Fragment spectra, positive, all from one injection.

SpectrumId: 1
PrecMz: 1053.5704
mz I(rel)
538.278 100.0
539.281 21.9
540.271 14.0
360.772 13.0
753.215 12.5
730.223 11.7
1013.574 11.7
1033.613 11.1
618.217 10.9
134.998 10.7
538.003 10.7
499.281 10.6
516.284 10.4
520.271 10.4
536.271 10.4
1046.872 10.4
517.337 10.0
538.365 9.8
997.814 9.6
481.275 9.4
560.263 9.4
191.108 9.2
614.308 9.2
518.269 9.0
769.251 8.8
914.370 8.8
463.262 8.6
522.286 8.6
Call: The ion is C52H90N2NaO14S2+. Some main peaks are unassigned, so the spectrum may be mixed. RT = 266 s

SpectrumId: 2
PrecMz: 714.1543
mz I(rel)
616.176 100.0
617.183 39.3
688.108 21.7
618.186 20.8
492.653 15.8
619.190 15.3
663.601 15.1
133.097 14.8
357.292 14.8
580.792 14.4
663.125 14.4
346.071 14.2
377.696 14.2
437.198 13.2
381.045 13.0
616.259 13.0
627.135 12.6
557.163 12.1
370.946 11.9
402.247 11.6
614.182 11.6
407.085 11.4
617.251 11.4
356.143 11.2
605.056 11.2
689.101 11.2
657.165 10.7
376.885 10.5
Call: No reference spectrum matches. No confident formula. Neutral losses: H3PO4 to 616.176. Fragments with one fitting formula: 133.097 C5H13N2O2+. RT = 382 s

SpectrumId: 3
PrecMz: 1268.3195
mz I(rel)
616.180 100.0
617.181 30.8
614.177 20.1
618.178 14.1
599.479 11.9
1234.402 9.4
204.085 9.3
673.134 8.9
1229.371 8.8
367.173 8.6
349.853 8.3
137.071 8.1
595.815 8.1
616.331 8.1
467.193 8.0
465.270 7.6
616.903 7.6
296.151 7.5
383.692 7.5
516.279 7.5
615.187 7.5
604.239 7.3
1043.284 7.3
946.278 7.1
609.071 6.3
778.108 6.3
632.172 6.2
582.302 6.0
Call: Best ion formula, uncertain: C62H56Cl2N9O17+. Some main peaks are unassigned, so the spectrum may be mixed. RT = 380 s

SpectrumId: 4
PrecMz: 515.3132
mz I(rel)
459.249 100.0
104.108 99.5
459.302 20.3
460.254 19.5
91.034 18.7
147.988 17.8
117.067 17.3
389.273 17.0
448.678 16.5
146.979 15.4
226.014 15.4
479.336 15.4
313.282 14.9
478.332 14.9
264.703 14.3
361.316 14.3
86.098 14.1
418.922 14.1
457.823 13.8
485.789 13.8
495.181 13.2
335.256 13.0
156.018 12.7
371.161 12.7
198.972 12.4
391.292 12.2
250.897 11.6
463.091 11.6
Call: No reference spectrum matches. No confident formula. Neutral losses: HCl to 479.336, C4H8 to 459.249. Fragments with one fitting formula: 104.108 C5H14NO+. RT = 409 s

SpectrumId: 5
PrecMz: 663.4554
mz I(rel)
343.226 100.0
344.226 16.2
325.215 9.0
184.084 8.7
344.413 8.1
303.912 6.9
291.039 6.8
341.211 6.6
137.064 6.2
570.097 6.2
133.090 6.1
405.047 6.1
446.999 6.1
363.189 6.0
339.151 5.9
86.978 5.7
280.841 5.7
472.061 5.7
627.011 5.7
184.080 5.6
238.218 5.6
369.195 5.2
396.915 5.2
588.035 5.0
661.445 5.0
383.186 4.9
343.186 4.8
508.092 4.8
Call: Best ion formula, uncertain: C40H64NaO6+. This scan alone may not settle the call. (p = 0.81). RT = 435 s.
Fragment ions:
- 341.211 C22H29O3+
- 343.186 C19H28NaO4+
- 383.186 C23H27O5+

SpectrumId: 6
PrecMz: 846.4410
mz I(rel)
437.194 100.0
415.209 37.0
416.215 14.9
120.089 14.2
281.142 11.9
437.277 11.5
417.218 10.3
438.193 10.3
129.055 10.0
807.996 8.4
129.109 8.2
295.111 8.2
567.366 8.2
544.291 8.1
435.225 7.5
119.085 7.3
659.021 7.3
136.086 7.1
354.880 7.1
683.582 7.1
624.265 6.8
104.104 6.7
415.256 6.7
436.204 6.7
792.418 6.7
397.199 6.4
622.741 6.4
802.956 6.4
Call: Best ion formula, uncertain: C48H64NO12+. Another ion of the same compound would help confirm this. (p = 0.75). RT = 371 s.
Fragment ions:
- 119.085 C9H11+
- 129.055 C6H9O3+
- 281.142 C18H19NO2+•
- 295.111 C22H15O+
- 397.199 C24H29O5+
- 436.204 C33H26N+
- 437.194 C26H29O6+
- 437.277 C24H39NO6+•
- 438.193 C25H28NO6+
- 544.291 C30H42NO8+
- 567.366 C35H51O6+

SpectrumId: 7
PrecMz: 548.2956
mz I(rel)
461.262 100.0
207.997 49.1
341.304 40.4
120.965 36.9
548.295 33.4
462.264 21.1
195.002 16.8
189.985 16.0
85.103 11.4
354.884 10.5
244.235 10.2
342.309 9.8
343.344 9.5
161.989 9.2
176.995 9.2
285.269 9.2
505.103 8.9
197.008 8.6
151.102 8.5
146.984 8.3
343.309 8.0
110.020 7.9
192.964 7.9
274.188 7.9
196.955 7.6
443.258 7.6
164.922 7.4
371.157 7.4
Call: The ion is C24H48NNaO9P+. RT = 440 s

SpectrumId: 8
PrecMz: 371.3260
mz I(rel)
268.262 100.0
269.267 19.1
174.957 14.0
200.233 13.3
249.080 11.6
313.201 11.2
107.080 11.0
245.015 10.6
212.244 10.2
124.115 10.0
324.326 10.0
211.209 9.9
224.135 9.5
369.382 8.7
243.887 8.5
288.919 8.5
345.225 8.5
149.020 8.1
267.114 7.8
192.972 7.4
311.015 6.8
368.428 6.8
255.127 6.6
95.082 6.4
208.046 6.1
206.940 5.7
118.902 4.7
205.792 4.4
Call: Best ion formula, uncertain: C21H43N2O3+. RT = 368 s

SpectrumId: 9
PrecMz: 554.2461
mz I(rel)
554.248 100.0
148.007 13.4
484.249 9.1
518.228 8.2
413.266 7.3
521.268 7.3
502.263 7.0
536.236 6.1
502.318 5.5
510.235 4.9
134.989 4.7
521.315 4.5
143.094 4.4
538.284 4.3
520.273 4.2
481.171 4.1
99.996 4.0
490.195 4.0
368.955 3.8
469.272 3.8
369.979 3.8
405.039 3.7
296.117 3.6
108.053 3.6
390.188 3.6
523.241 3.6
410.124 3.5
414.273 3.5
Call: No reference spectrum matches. No confident formula. Neutral losses: H2O to 536.236, 2 H2O to 518.228. RT = 287 s

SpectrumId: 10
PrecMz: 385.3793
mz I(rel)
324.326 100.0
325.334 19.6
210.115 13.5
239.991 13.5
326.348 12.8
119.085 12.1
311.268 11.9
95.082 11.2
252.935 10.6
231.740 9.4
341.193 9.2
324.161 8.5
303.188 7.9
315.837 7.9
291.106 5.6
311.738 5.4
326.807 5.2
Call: Best ion formula, uncertain: C23H49N2O2+. This scan alone may not settle the call. (p = 0.79). RT = 460 s.
Fragment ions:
- 119.085 C9H11+
- 324.326 C21H42NO+
Possible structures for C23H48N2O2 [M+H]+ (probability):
- N,N-dimethyl-3-(octadecanoylamino)propan-1-amine oxide, CCCCCCCCCCCCCCCCCC(=O)NCCC[N+](C)(C)[O-] 0.13
- not listed 0.87

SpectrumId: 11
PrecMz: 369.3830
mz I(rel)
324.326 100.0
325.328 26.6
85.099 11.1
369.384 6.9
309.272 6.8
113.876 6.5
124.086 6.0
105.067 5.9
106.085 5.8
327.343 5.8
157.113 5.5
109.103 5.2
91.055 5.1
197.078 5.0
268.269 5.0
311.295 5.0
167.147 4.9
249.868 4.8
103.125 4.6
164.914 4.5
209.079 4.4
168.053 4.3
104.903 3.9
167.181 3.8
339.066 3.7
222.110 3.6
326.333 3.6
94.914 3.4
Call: Ion C23H49N2O+, likely [M+H]+ of C23H48N2O; structure open. (p = 0.83). RT = 474 s.
Fragment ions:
- 91.055 C7H7+
- 324.326 C21H42NO+
- 369.384 precursor
Possible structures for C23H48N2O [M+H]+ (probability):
- Stearamidopropyl dimethylamine, CCCCCCCCCCCCCCCCCC(=O)NCCCN(C)C 0.46
- N-[3-(dimethylamino)propyl]-16-methylheptadecanamide, CC(C)CCCCCCCCCCCCCCC(=O)NCCCN(C)C 0.13
- N-[1-(dimethylamino)propan-2-yl]octadecanamide, CCCCCCCCCCCCCCCCCC(=O)NC(C)CN(C)C 0.03
- not listed 0.38

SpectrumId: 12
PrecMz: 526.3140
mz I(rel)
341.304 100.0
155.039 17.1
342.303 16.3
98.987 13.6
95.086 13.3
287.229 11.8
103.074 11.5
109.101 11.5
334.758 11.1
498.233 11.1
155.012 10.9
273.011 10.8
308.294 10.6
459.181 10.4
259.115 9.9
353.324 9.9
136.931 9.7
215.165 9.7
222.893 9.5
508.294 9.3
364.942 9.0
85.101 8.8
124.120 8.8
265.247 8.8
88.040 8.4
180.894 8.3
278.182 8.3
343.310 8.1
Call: A weak lead: LPS 18:0, C24H48NO9P, [M+H]+. (p = 0.58). RT = 433 s.
Fragment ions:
- 85.101 C6H13+
- 88.040 C3H6NO2+
- 95.086 C7H11+
- 103.074 C5H11O2+
- 109.101 C8H13+
- 215.165 C12H23O3+
- 308.294 C20H38NO+
- 341.304 C21H41O3+

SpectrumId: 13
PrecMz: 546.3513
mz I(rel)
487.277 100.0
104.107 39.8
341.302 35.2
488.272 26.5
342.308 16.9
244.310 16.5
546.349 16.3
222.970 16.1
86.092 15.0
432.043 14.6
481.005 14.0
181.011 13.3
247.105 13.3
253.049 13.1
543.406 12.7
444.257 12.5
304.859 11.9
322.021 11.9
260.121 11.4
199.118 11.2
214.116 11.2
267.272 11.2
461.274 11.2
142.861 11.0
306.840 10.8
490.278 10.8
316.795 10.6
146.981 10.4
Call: Probably LPC 18:0, C26H54NO7P, as [M+Na]+. RT = 449 s

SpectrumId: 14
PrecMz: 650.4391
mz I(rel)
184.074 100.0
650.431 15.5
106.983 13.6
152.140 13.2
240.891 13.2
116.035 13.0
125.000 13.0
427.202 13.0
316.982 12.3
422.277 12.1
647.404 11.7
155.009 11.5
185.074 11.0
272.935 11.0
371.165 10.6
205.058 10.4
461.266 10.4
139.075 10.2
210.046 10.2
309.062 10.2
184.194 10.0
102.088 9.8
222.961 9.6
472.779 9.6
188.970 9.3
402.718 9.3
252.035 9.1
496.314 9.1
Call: Probably PC 25:1;O, C33H64NO9P, as [M+H]+. (p = 0.75). RT = 473 s.
Fragment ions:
- 116.035 C4H6NO3+
- 125.000 C2H6O4P+
- 139.075 C8H11O2+
- 155.009 C3H8O5P+
- 184.074 C5H15NO4P+
- 461.266 C23H42O7P+

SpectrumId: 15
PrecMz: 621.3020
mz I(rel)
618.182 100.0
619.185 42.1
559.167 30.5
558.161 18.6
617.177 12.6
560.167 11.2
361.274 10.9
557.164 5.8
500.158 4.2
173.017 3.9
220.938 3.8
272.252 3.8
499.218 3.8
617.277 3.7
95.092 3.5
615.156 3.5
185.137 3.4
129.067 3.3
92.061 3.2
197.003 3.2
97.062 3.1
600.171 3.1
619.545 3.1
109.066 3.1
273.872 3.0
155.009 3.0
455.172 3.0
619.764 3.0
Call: Best ion formula, uncertain: C34H46NaO9+. This scan alone may not settle the call. Some main peaks are unassigned, so the spectrum may be mixed. RT = 387 s

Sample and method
Source: Mus musculus
Acquired on: maXis
Method: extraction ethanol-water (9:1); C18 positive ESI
Extract: ethanol-water (9:1)
Sex: female
Health: healthy
Genotype: specific pathogen free
Title: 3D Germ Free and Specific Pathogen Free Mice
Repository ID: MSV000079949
